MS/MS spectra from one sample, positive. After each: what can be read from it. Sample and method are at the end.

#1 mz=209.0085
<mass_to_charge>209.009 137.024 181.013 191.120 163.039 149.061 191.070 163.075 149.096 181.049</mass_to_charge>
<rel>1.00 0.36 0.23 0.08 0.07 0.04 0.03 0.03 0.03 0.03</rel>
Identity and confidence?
Ion formula probably C9H5O6+. Retention time: 132 s.
Peak assignments: 137.024 C7H5O3+ (C2O3 lost) | 181.013 C8H5O5+ (CO lost) | 209.009 precursor

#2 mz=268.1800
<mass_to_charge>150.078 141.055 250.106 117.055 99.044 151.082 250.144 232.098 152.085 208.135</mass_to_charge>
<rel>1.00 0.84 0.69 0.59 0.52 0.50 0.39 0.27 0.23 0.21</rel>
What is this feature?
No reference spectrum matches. No formula scored well. Retention time: 130 s.

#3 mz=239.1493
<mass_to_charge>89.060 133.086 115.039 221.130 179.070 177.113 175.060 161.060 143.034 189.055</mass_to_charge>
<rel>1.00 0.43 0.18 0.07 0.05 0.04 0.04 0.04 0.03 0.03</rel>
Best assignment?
Likely pentaethylene glycol, OCCOCCOCCOCCOCCO (C10H22O6, [M+H]+). Likely class: Organooxygen compounds. Retention time: 134 s.
Peak assignments: 89.060 C4H9O2+ | 115.039 C5H7O3+ | 133.086 C6H13O3+ | 177.113 C8H17O4+ (C2H6O2 lost)
Structure candidates for C10H22O6 [M+H]+, most likely first: 82% pentaethylene glycol, OCCOCCOCCOCCOCCO | 18% other

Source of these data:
Source given for the study: environmental samples
MS platform: Q Exactive
Preparation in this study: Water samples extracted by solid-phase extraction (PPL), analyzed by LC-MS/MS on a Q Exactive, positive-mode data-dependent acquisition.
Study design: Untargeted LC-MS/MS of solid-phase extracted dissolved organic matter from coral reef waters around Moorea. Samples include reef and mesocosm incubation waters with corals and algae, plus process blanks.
Sample metadata: setting: coral reef, Moorea; material: reef seawater dissolved organic matter (PPL extract); extract: solid-phase extraction (PPL)
Project: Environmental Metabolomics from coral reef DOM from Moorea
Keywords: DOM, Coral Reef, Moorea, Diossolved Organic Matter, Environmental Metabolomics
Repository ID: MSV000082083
